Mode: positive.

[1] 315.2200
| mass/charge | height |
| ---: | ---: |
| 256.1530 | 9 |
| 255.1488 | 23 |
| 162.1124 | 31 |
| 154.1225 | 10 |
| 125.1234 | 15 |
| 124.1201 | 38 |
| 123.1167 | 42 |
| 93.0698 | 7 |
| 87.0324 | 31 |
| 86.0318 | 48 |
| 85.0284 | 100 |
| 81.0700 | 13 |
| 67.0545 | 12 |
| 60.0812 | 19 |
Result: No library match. No confident formula. By mass alone: 154.1225 C9H16NO+, 123.1167 C9H15+, 93.0698 C7H9+, 85.0284 C4H5O2+, 81.0700 C6H9+, 67.0545 C5H7+, 60.0812 C3H10N+. Possible markers: 85.0284 (the acylcarnitine marker). Retention 218 s.

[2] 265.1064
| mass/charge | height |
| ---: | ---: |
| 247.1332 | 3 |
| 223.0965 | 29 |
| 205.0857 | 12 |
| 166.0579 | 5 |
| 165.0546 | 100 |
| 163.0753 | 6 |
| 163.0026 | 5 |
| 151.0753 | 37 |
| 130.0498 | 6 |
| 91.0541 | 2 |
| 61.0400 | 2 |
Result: C14H17O5+; most likely C14H16O5 as [M+H]+. No structure assigned. (p = 0.74). Retention 219 s.
Assigned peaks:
223.0965 C12H15O4+ (loss of C2H2O)
205.0857 C12H13O3+ (loss of C2H4O2)
165.0546 C9H9O3+ (loss of C5H8O2)
163.0753 C10H11O2+ (loss of C4H6O3)
151.0753 C9H11O2+ (loss of C5H6O3)

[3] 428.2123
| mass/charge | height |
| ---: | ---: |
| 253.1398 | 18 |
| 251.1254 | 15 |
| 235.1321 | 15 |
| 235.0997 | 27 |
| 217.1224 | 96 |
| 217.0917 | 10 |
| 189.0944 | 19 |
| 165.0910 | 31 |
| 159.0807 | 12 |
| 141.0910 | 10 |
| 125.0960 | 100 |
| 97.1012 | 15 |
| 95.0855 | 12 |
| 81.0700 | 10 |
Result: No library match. No confident formula. By mass alone: 141.0910 C8H13O2+, 125.0960 C8H13O+, 97.1012 C7H13+, 95.0855 C7H11+, 81.0700 C6H9+. Retention 218 s.

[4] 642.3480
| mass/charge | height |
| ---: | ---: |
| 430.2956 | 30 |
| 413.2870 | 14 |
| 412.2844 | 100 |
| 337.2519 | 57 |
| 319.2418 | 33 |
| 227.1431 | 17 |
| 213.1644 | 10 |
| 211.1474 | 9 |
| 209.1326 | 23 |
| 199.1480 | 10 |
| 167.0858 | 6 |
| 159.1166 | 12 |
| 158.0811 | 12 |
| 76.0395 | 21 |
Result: Tentatively CC(CCC(=O)NCC(=O)O)C1CCC2C3C(O)CC4CC(OC5OC(C(=O)O)C(O)C(O)C5O)CCC4(C)C3CC(O)C12C or a related isomer (C32H51NO12, [M+H]+). (p = 0.52). Retention 215 s.
Assigned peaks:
430.2956 C26H40NO4+
412.2844 C26H38NO3+
337.2519 C24H33O+
319.2418 C24H31+
227.1431 C16H19O+
213.1644 C16H21+
211.1474 C16H19+
209.1326 C16H17+
199.1480 C15H19+
167.0858 C13H11+
159.1166 C12H15+
158.0811 C7H12NO3+
76.0395 C2H6NO2+
Structure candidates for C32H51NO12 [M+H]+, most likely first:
CC(CCC(=O)NCC(=O)O)C1CCC2C3C(O)CC4CC(OC5OC(C(=O)O)C(O)C(O)C5O)CCC4(C)C3CC(O)C12C (0.19)
CC(CCC(=O)NCC(=O)O)C1CCC2C3CCC4CC(OC5OC(C(=O)O)C(O)C(O)C5O)CC(O)C4(C)C3CC(O)C12C (0.04)
CC(CCC(=O)NCC(=O)O)C1CCC2C3C(O)CC4CC(O)CCC4(C)C3CC(OC3OC(C(=O)O)C(O)C(O)C3O)C12C (in silico) (0.03)
not listed (0.74)

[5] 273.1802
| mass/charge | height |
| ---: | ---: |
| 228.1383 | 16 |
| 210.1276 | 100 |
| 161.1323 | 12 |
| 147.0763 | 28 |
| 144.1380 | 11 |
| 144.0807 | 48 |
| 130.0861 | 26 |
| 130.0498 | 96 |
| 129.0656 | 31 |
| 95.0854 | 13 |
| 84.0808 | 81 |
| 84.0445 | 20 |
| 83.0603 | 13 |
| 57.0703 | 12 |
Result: Ion formula C13H25N2O4+; adduct and structure open. Class: Carboxylic acids and derivatives. (p = 1.00). Retention 219 s.
Assigned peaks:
161.1323 C12H17+ (loss of CH8N2O4)
147.0763 C5H11N2O3+ (loss of C8H14O)
144.1380 C8H18NO+ (loss of C5H7NO3)
144.0807 C10H10N+ (loss of C3H15NO4)
130.0861 C6H12NO2+ (loss of C7H13NO2)
130.0498 C5H8NO3+ (loss of C8H17NO)
129.0656 C5H9N2O2+ (loss of C8H16O2)
95.0854 C7H11+ (loss of C6H14N2O4)
84.0808 C5H10N+ (loss of C8H15NO4)
84.0445 C4H6NO+ (loss of C9H19NO3)
83.0603 C4H7N2+ (loss of C9H18O4)
57.0703 C4H9+

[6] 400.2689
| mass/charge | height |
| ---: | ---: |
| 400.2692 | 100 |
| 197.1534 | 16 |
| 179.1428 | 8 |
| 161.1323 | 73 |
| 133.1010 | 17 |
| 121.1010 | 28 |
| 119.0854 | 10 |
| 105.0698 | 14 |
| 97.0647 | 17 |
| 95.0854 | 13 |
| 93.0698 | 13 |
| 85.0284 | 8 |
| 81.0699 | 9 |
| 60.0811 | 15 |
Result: A weak lead: CAR 14:2;O2, C21H37NO6, [M+H]+. (p = 0.59). Retention 219 s.
Assigned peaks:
400.2692 precursor
197.1534 C12H21O2+
179.1428 C12H19O+
161.1323 C12H17+
133.1010 C10H13+
121.1010 C9H13+
119.0854 C9H11+
105.0698 C8H9+
97.0647 C6H9O+
95.0854 C7H11+
93.0698 C7H9+
85.0284 C4H5O2+
81.0699 C6H9+
60.0811 C3H10N+

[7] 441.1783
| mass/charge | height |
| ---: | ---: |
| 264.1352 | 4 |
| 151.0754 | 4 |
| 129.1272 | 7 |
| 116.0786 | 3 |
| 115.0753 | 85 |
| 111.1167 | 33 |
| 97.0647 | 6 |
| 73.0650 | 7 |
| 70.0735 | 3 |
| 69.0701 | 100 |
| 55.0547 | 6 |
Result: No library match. Formula candidates: C21H30ClN2O6+ (90% of fragment height). By mass alone: 129.1272 C8H17O+, 115.0753 C6H11O2+, 111.1167 C8H15+, 97.0647 C6H9O+, 73.0650 C4H9O+, 69.0701 C5H9+, 55.0547 C4H7+. Retention 218 s.

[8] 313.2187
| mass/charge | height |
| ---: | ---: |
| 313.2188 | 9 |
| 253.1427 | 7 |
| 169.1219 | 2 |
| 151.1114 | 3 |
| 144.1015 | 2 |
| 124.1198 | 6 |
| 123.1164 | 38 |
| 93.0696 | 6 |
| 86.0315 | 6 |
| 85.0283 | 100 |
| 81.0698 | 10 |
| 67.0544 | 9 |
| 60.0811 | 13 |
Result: Best ion formula, uncertain: C17H30NO4+. The selected precursor is its M+1 isotope peak. (p = 0.68). Retention 216 s.

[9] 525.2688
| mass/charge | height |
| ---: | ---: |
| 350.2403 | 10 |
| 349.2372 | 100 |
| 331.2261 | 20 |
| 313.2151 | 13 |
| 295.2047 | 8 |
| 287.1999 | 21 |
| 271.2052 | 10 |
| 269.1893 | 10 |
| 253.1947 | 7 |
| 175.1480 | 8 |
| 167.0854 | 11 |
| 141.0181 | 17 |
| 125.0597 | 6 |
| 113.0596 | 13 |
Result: Tentatively CC12CC(=O)C3C(CCC4CC(O)CCC43C)C1CCC2C(=O)COC1OC(C(=O)O)C(O)C(O)C1O or a related isomer (C27H40O10, [M+H]+). (p = 0.51). Retention 220 s.
Assigned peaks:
349.2372 C21H33O4+ (loss of C6H8O6)
331.2261 C21H31O3+ (loss of C6H10O7)
313.2151 C21H29O2+
295.2047 C21H27O+
287.1999 C19H27O2+
271.2052 C19H27O+
269.1893 C19H25O+
253.1947 C19H25+
175.1480 C13H19+
167.0854 C13H11+
141.0181 C6H5O4+
125.0597 C7H9O2+
113.0596 C6H9O2+
Structure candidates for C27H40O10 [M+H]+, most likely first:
CC12CC(=O)C3C(CCC4CC(O)CCC43C)C1CCC2C(=O)COC1OC(C(=O)O)C(O)C(O)C1O (0.28)
not listed (0.72)

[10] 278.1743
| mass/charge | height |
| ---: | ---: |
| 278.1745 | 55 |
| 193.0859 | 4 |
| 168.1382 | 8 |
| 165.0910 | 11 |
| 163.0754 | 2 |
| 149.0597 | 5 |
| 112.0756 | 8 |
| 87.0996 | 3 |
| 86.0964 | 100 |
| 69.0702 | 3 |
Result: Likely O=C(CCCCc1ccc(O)c(O)c1)N1CCCCC1 (C16H23NO3, [M+H]+). (p = 0.79). Retention 216 s.
Assigned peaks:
278.1745 precursor
168.1382 C10H18NO+ (piece *CCCCC(=O)N1CCCCC1)
165.0910 C10H13O2+ (piece *CCCCc1ccc(O)c(O)c1)
149.0597 C9H9O2+ (loss of C7H15NO)
112.0756 C6H10NO+ (piece *C(=O)N1CCCCC1)
86.0964 C5H12N+ (piece *N1CCCCC1)
Structure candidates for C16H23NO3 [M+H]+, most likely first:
O=C(CCCCc1ccc(O)c(O)c1)N1CCCCC1 (0.79)
not listed (0.21)

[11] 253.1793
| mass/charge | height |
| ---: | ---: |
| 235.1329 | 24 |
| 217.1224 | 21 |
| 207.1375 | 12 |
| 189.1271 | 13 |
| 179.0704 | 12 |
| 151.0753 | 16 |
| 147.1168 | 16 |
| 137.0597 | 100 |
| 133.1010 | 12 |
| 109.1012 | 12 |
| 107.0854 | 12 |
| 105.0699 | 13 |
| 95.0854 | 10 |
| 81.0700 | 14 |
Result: C15H25O3+; most likely C15H24O3 as [M+H]+. No structure assigned. (p = 0.78). Retention 215 s.
Assigned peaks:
207.1375 C13H19O2+ (loss of C2H6O)
189.1271 C13H17O+ (loss of C2H8O2)
151.0753 C9H11O2+ (loss of C6H14O)
147.1168 C11H15+ (loss of C4H10O3)
137.0597 C8H9O2+ (loss of C7H16O)
133.1010 C10H13+ (loss of C5H12O3)
109.1012 C8H13+ (loss of C7H12O3)
107.0854 C8H11+ (loss of C7H14O3)
105.0699 C8H9+ (loss of C7H16O3)
95.0854 C7H11+ (loss of C8H14O3)
81.0700 C6H9+ (loss of C9H16O3)

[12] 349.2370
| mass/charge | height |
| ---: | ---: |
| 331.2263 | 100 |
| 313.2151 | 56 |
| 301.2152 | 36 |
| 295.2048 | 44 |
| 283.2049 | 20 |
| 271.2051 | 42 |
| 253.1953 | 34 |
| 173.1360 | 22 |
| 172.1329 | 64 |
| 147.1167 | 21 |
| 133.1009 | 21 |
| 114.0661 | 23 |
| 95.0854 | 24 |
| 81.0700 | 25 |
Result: [M+H]+ of C21H32O4; best candidate, uncertain: Alfadolone, CC12CC(=O)C3C(CCC4CC(O)CCC43C)C1CCC2C(=O)CO. Class: Steroids and steroid derivatives. (p = 0.52). Retention 216 s.
Assigned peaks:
331.2263 C21H31O3+ (loss of H2O)
313.2151 C21H29O2+ (loss of 2 H2O)
301.2152 C20H29O2+ (loss of CH4O2)
295.2048 C21H27O+ (loss of 3 H2O)
283.2049 C20H27O+ (loss of CH6O3)
271.2051 C19H27O+ (loss of C2H6O3)
253.1953 C19H25+ (loss of C2H8O4)
147.1167 C11H15+
133.1009 C10H13+
95.0854 C7H11+
81.0700 C6H9+
Structure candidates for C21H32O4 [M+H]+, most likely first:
Alfadolone, CC12CC(=O)C3C(CCC4CC(O)CCC43C)C1CCC2C(=O)CO (0.52)
CC(=O)C1(O)CCC2C3CCC4CC(O)CCC4(C)C3C(=O)CC21C (0.19)
CC12CCC3C(CCC4=CC(=O)CC(O)C43C)C1CCC2C(O)CO (0.05)
CC(=O)C1CCC2C3CCC4CC(O)C(O)CC4(C)C3C(=O)CC12C (0.03)
not listed (0.21)

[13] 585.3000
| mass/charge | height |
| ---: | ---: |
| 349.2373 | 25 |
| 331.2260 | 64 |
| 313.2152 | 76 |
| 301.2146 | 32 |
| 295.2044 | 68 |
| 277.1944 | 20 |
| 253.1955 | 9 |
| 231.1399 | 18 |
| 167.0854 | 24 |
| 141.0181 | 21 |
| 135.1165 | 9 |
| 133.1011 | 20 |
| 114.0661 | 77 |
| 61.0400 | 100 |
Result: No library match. No confident formula. By mass alone: 135.1165 C10H15+, 133.1011 C10H13+, 114.0661 C4H8N3O+. Retention 217 s.

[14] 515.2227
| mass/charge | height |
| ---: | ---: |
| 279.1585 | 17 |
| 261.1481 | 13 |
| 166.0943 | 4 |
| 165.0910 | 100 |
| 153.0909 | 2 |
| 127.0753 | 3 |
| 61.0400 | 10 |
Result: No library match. Formula candidates: C23H35N2O11+ (100% of fragment height). Under C23H35N2O11+: fragment formulas: 279.1585 C16H23O4+, 261.1481 C16H21O3+, 165.0910 C10H13O2+. Retention 219 s.

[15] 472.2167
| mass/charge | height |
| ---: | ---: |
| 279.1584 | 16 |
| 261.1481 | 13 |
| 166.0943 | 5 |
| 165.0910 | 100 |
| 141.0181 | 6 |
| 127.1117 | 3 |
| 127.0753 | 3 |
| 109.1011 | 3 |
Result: [M+NH4]+ of C22H30O10; probably alpha-CEHC glucuronide, Cc1c(C)c2c(c(C)c1OC1OC(C(=O)O)C(O)C(O)C1O)CCC(C)(CCC(=O)O)O2 or a near isomer. (p = 0.86). Retention 219 s.
Assigned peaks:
279.1584 C16H23O4+ (loss of C6H11NO6)
261.1481 C16H21O3+
165.0910 C10H13O2+
141.0181 C6H5O4+
Structure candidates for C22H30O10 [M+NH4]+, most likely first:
alpha-CEHC glucuronide, Cc1c(C)c2c(c(C)c1OC1OC(C(=O)O)C(O)C(O)C1O)CCC(C)(CCC(=O)O)O2 (0.36)
not listed (0.64)

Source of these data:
Species: Homo sapiens
Acquired on: Q Exactive
Preparation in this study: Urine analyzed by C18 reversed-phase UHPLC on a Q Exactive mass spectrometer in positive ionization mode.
Material: urine
Method: C18 RP-UHPLC positive mode, Q Exactive
Clinical group: type 1 diabetes
Study: SEED Grants - - Urine
